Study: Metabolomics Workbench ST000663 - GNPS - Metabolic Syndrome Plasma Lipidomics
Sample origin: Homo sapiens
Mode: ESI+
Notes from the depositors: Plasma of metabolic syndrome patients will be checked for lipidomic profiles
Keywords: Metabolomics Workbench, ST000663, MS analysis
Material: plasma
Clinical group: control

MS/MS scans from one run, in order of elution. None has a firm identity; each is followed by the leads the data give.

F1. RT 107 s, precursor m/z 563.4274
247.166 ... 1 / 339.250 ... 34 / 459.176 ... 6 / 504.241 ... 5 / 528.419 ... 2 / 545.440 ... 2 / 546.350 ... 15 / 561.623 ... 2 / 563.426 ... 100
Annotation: Tentative composition C32H60NaO6+. This ion alone may not settle the call.
Fragment ions: m/z 563.426 precursor; m/z 339.250 C18H36NaO4+; m/z 247.166 C14H24NaO2+

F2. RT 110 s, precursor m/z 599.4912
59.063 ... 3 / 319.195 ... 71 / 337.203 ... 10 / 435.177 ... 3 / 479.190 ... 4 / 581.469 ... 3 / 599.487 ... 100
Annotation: Candidate ion formulas, none certain: C41H63N2O+ (score 0.10, explains 36%).

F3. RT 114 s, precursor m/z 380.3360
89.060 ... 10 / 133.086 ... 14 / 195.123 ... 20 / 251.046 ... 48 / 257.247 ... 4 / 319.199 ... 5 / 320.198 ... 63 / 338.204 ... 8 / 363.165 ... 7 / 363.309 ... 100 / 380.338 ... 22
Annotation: Neutral losses: NH3 to 363.309. Low-mass fragments fit 89.060 C4H9O2+.

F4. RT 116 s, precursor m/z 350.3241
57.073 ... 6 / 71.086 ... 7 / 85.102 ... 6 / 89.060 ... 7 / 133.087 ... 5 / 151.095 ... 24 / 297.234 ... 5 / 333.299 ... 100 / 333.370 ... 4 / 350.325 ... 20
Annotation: Tentatively 2-[2-(2-tridecoxyethoxy)ethoxy]ethanol, CCCCCCCCCCCCCOCCOCCOCCO or a related isomer (C19H40O4, [M+NH4]+).
Fragment ions: m/z 350.325 precursor; m/z 333.299 C19H41O4+; m/z 151.095 C6H15O4+; m/z 85.102 C6H13+; m/z 71.086 C5H11+
Structure candidates for C19H40O4 [M+NH4]+, most likely first: 2-[2-(2-tridecoxyethoxy)ethoxy]ethanol, CCCCCCCCCCCCCOCCOCCOCCO (35%); 2-[2-[2-(11-methyldodecoxy)ethoxy]ethoxy]ethanol, CC(C)CCCCCCCCCCOCCOCCOCCO (5%); something else (60%)

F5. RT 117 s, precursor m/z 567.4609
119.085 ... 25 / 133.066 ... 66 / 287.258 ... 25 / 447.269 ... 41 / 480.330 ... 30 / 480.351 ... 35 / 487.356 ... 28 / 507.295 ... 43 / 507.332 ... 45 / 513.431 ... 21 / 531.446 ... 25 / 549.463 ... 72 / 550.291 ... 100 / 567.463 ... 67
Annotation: Neutral losses: 3 H2O to 513.431. Low-mass fragments fit 119.085 C9H11+.

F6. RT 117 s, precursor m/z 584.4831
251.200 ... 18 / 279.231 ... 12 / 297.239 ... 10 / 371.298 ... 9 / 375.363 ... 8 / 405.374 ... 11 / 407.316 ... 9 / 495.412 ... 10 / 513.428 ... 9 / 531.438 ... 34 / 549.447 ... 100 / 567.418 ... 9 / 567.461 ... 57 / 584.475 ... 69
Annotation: Neutral losses: H2O + NH3 to 549.447.

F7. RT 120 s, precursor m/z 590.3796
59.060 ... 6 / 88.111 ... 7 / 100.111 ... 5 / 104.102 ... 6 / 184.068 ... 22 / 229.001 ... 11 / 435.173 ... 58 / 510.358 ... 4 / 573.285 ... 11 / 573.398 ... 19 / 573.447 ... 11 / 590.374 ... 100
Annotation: Low-mass fragments fit 100.111 C6H14N+, 88.111 C5H14N+, 59.060 C2H7N2+.

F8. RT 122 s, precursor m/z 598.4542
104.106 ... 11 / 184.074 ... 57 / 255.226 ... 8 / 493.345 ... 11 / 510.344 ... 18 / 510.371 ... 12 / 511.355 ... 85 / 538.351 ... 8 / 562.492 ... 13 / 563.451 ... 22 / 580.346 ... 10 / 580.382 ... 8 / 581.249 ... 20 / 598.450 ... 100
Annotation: Candidate ion formulas, none certain: C36H60N3O4+ (score 0.11, explains 40%).

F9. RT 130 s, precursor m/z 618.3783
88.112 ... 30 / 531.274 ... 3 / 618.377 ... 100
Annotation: Candidate ion formulas, none certain: C38H52NO6+ (score 0.31, explains 77%). Low-mass fragments fit 88.112 C5H14N+.

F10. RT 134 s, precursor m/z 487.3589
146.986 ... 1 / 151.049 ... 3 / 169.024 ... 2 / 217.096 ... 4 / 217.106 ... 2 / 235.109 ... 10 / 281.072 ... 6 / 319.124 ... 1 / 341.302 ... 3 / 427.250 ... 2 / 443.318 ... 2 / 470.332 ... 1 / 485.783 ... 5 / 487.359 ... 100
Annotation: Tentative composition C25H52NaO7+. This ion alone may not settle the call.

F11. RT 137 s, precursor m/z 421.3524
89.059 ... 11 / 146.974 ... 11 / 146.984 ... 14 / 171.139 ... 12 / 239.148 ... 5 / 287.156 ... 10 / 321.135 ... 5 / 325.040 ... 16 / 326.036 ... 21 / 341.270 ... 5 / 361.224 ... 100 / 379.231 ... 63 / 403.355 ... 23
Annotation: Low-mass fragments fit 171.139 C10H19O2+, 89.059 C4H9O2+.

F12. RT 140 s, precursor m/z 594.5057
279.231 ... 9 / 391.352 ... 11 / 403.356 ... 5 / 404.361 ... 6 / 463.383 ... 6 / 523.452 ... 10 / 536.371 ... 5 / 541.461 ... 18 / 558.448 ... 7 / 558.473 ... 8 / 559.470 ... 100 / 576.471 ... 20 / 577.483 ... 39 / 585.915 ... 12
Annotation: Tentative composition C36H68NO5+. This ion alone may not settle the call.
Fragment ions: m/z 577.483 C36H65O5+; m/z 576.471 C36H64O5+•; m/z 559.470 C36H63O4+; m/z 541.461 C36H61O3+; m/z 523.452 C36H59O2+; m/z 403.356 C27H47O2+; m/z 279.231 C18H31O2+

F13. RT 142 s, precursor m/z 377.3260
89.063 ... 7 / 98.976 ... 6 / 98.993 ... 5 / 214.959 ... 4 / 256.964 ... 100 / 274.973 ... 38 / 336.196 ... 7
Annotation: Composition C21H45O5+; not identified further. This ion alone may not settle the call. Some main peaks are unassigned, so the spectrum may be mixed.

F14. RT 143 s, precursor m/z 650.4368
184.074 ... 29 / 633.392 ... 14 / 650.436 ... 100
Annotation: Likely the lipid PC 25:1;O (C33H64NO9P, [M+H]+).
Fragment ions: m/z 650.436 precursor; m/z 184.074 C5H15NO4P+

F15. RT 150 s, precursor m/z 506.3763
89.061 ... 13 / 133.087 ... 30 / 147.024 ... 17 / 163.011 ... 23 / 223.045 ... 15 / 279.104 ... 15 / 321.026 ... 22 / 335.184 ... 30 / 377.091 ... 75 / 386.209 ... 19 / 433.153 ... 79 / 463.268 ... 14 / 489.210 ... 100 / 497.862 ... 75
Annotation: Low-mass fragments fit 133.087 C6H13O3+, 89.061 C4H9O2+. Possible markers: 133.087 (polyethylene glycol unit).

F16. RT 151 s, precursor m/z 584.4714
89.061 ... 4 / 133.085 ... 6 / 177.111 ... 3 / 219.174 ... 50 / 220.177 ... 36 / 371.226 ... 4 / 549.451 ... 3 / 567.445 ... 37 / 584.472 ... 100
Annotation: [M+NH4]+ of C30H62O9; probably CCCCCCCCCCCCCCOCCOCCOCCOCCOCCOCCOCCOCCO or a near isomer.
Fragment ions: m/z 584.472 precursor; m/z 567.445 C30H63O9+; m/z 371.226 C16H35O9+; m/z 219.174 C15H23O+; m/z 177.111 C8H17O4+; m/z 133.085 C6H13O3+
Structure candidates for C30H62O9 [M+NH4]+, most likely first: CCCCCCCCCCCCCCOCCOCCOCCOCCOCCOCCOCCOCCO (71%); something else (29%)

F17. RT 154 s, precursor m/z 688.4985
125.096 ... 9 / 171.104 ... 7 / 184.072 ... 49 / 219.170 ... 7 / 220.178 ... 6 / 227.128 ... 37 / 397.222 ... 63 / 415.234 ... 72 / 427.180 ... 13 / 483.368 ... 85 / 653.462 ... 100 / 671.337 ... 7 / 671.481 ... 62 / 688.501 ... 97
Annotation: Neutral losses: H2O + NH3 to 653.462. Low-mass fragments fit 125.096 C8H13O+.

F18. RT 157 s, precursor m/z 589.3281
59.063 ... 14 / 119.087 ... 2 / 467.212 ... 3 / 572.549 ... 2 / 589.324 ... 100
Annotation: Tentative composition C35H45N2O6+. This ion alone may not settle the call.

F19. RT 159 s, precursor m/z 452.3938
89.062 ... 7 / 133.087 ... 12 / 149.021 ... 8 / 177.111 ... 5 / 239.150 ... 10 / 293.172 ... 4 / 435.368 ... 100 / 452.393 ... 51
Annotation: C24H54NO6+; most likely C24H50O6 as [M+NH4]+. No structure assigned. This scan alone may not settle the call.
Fragment ions: m/z 452.393 precursor; m/z 435.368 C24H51O6+
Structure candidates for C24H50O6 [M+NH4]+, most likely first: CCCCCCCCCCCCCCOCCOCCOCCOCCOCCO (41%); CCCCCCCCCCCCC(C)OCCOCCOCCOCCOCCO (in silico) (5%); something else (54%)

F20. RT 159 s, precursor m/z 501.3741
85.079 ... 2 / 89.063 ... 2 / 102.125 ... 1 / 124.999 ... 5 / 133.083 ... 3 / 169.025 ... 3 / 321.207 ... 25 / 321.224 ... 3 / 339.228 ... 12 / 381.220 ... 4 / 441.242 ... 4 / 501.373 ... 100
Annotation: Composition C26H54NaO7+; not identified further. This ion alone may not settle the call.

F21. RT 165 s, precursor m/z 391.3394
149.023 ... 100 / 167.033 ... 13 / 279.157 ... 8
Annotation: Tentative composition C22H47O5+. This ion alone may not settle the call.

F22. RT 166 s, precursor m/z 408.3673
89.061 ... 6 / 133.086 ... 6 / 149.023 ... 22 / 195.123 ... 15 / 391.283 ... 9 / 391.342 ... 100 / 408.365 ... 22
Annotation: Tentatively 2-[2-[2-(2-tetradecoxyethoxy)ethoxy]ethoxy]ethanol, CCCCCCCCCCCCCCOCCOCCOCCOCCO or a related isomer (C22H46O5, [M+NH4]+).
Fragment ions: m/z 408.365 precursor; m/z 391.342 C22H47O5+; m/z 195.123 C8H19O5+
Structure candidates for C22H46O5 [M+NH4]+, most likely first: 2-[2-[2-(2-tetradecoxyethoxy)ethoxy]ethoxy]ethanol, CCCCCCCCCCCCCCOCCOCCOCCOCCO (62%); something else (38%)

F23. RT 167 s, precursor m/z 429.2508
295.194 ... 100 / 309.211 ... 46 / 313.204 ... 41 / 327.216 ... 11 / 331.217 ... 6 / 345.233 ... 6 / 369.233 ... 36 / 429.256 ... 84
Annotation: Candidate ion formulas, none certain: C19H43O6P2+ (score 0.16, explains 77%).

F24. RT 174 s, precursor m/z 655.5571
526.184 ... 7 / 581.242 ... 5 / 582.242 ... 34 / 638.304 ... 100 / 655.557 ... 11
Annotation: Tentative composition C38H75N2O6+. This ion alone may not settle the call. Some main peaks are unassigned, so the spectrum may be mixed.

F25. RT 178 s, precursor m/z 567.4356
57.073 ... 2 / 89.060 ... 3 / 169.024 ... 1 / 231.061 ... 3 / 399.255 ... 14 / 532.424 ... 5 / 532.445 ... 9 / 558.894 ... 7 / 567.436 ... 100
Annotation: Low-mass fragments fit 169.024 C6H5N2O4+, 89.060 C4H9O2+. Possible markers: 89.060 (polyethylene glycol unit).

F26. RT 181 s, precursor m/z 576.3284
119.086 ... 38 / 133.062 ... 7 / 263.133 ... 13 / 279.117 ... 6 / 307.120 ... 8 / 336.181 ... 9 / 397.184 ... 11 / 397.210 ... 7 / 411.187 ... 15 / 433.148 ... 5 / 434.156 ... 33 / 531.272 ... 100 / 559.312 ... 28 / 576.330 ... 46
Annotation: Neutral losses: C2H7N to 531.272. Low-mass fragments fit 119.086 C9H11+.

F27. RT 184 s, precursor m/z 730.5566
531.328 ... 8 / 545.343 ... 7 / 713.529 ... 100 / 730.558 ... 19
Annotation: Candidate ion formulas, none certain: C39H76N3O9+ (score 0.43, explains 95%); C42H77NNaO7+ (score 0.18, explains 95%). Neutral losses: NH3 to 713.529.

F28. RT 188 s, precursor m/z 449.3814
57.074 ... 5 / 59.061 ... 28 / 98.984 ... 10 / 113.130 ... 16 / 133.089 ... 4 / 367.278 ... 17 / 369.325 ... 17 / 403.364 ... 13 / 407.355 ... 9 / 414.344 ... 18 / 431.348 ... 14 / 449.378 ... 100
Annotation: Neutral losses: H2O + NH3 to 414.344. Low-mass fragments fit 59.061 C2H7N2+.

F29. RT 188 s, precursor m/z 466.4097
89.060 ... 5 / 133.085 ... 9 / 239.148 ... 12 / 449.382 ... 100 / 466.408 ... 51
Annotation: Tentatively CCCCCCCCCCCCCCCOCCOCCOCCOCCOCCO or a related isomer (C25H52O6, [M+NH4]+).
Fragment ions: m/z 466.408 precursor; m/z 449.382 C25H53O6+; m/z 239.148 C10H23O6+
Structure candidates for C25H52O6 [M+NH4]+, most likely first: CCCCCCCCCCCCCCCOCCOCCOCCOCCOCCO (59%); something else (41%)
